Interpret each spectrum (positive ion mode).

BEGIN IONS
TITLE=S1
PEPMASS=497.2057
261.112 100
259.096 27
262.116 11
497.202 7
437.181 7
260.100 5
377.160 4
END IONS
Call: Best ion formula, uncertain: C22H34NaO11+. A better scan would help confirm this. Confidence 0.72. Eluted at 4.8 min.

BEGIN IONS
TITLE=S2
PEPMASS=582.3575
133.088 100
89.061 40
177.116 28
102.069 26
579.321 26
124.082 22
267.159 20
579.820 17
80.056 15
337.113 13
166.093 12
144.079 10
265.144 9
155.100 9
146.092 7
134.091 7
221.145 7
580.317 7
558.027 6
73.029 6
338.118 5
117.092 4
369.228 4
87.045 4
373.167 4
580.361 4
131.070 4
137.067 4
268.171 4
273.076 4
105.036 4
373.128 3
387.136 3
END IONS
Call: Best ion formula, uncertain: C38H48NO4+. Another ion of the same compound would help confirm this. Confidence 0.67. Eluted at 4.1 min.
Fragment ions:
- 73.029 = C3H5O2+
- 87.045 = C4H7O2+
- 117.092 = C6H13O2+
- 131.070 = C6H11O3+
- 265.144 = C15H21O4+
- 267.159 = C15H23O4+

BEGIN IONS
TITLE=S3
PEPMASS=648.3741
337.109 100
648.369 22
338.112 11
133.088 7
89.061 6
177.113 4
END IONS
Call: By mass alone: 89.061 C4H9O2+. Tentative formulas, best first: C35H54NO10+, score 0.15. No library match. Eluted at 4.2 min.

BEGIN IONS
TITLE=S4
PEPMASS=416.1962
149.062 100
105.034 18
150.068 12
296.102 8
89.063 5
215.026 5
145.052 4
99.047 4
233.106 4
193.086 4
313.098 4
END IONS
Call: Best ion formula, uncertain: C19H30NO9+. Some main peaks are unassigned, so the spectrum may be mixed. Eluted at 4.5 min.

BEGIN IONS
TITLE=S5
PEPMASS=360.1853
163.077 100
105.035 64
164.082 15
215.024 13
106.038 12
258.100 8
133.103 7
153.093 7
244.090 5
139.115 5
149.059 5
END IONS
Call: Best ion formula, uncertain: C20H26NO5+. Another ion of the same compound would help confirm this. Confidence 0.52. Eluted at 4.4 min.
Fragment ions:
- 105.035 = C7H5O+
- 133.103 = C10H13+
- 149.059 = C9H9O2+
- 153.093 = C9H13O2+
- 163.077 = C10H11O2+

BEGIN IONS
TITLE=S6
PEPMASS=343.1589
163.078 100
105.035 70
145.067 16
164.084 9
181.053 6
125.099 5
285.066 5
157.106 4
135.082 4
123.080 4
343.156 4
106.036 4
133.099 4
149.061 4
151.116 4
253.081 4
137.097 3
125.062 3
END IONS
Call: Best ion formula, uncertain: C18H20FN4O2+. A better scan would help confirm this. Confidence 0.76. Eluted at 4.3 min.
Fragment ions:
- 123.080 = C8H11O+
- 343.156 = C18H20FN4O2+ precursor

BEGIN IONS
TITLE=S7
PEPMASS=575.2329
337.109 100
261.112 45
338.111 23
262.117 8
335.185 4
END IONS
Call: Best ion formula, uncertain: C31H36NaO9+. Confidence 0.60. Eluted at 4.5 min.

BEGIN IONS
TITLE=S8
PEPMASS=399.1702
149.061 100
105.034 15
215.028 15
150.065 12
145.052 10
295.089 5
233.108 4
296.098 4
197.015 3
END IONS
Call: Ion C19H27O9+, likely [M+H]+ of C19H26O9; structure open. Likely class: Benzene and substituted derivatives. Confidence 0.89. Eluted at 4.5 min.
Structure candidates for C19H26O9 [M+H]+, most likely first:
- O=C(O)CCC(=O)OCCOCCOCCOCCOC(=O)c1ccccc1 (in silico): 0.20
- something else: 0.80
Fragment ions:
- 105.034 = C7H5O+
- 149.061 = C9H9O2+

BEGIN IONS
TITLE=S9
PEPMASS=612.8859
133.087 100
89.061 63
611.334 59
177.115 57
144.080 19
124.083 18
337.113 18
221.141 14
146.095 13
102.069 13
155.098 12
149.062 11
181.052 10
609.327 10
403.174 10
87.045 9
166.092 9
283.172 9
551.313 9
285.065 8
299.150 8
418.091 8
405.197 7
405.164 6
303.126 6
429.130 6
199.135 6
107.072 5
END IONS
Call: By mass alone: 89.061 C4H9O2+, 87.045 C4H7O2+. Formula: undetermined. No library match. Eluted at 4.1 min.

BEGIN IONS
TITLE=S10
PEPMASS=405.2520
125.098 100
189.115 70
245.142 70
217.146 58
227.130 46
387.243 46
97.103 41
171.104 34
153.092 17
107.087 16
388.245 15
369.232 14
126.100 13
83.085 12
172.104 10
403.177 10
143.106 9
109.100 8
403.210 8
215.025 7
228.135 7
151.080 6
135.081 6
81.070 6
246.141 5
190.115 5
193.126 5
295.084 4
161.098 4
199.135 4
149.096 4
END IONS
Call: Best ion formula, uncertain: C20H37O8+. Eluted at 4.7 min.
Fragment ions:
- 81.070 = C6H9+
- 83.085 = C6H11+
- 97.103 = C7H13+
- 107.087 = C8H11+
- 109.100 = C8H13+
- 125.098 = C8H13O+
- 135.081 = C9H11O+
- 143.106 = C8H15O2+
- 153.092 = C9H13O2+
- 189.115 = C9H17O4+
- 217.146 = C11H21O4+
- 227.130 = C12H19O4+
- 369.232 = C20H33O6+ (2 H2O lost)

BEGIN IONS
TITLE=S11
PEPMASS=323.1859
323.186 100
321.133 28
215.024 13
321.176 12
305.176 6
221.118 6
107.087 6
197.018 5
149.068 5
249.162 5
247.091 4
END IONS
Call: Best ion formula, uncertain: C18H27O5+. A better scan would help confirm this. Eluted at 4.1 min.

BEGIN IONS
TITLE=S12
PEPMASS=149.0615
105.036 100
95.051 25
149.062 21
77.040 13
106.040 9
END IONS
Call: Composition C9H9O2+; not identified further. A better scan would help confirm this. Some main peaks are unassigned, so the spectrum may be mixed. Eluted at 4.6 min.

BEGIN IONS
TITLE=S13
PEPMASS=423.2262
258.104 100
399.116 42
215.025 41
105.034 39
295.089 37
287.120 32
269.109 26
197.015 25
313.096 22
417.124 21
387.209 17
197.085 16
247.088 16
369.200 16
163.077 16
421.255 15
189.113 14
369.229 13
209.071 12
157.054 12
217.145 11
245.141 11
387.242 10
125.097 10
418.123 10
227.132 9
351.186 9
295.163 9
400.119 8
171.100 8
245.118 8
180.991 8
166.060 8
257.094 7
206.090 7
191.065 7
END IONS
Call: Losses from the precursor: 2 H2O to 387.209. Formula: undetermined. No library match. Eluted at 4.7 min.

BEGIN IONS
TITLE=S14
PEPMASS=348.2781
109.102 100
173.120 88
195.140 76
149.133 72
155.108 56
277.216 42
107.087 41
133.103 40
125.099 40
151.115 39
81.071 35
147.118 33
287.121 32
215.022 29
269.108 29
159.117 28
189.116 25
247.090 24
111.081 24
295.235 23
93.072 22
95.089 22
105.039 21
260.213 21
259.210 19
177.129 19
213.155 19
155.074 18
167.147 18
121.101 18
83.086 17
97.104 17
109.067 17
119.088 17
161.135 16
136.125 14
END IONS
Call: Best ion formula, uncertain: C18H38NO5+. Confidence 0.68. Eluted at 4.7 min.
Fragment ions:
- 81.071 = C6H9+
- 83.086 = C6H11+
- 93.072 = C7H9+
- 107.087 = C8H11+
- 109.102 = C8H13+
- 111.081 = C7H11O+
- 121.101 = C9H13+
- 133.103 = C10H13+
- 147.118 = C11H15+
- 149.133 = C11H17+
- 155.108 = C9H15O2+
- 159.117 = C12H15+
- 177.129 = C12H17O+
- 277.216 = C18H29O2+ (H9NO3 lost)

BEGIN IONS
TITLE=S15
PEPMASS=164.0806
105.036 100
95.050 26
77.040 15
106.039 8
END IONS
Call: Best ion formula, uncertain: C10H11O2+. The selected precursor is its M+1 isotope peak. Eluted at 4.5 min.

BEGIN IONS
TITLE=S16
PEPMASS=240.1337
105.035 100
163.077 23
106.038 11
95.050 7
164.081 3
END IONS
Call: Tentative formulas, best first: C11H18N3O3+, score 0.74. Top candidate: [M+H]+ of C11H17N3O3. If C11H18N3O3+: fragments: 163.077 C10H11O2+, 105.035 C7H5O+, 95.050 C6H7O+. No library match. Eluted at 4.5 min.

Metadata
Sample origin: Homo sapiens
Acquired on: maXis
Preparation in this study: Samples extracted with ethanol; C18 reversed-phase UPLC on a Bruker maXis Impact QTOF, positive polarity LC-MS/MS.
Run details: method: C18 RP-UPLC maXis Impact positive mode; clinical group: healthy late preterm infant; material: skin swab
